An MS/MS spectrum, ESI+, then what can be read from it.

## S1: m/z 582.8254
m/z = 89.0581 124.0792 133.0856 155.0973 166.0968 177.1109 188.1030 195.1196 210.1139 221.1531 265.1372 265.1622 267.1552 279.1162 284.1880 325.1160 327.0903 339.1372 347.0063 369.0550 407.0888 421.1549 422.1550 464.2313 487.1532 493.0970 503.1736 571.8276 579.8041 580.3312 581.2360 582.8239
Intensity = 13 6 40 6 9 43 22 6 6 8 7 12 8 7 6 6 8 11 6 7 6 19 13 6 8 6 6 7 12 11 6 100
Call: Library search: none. No formula scored well. By mass alone: 166.0968 C8H12N3O+, 133.0856 C6H13O3+. RT 4.2 min.

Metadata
Source: Homo sapiens
Acquired on: maXis
Study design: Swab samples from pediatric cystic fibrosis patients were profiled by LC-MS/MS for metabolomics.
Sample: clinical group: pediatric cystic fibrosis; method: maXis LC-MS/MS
Dataset: Pediatric CF samples
Keywords: Cystic fibrosis, pediatric
MassIVE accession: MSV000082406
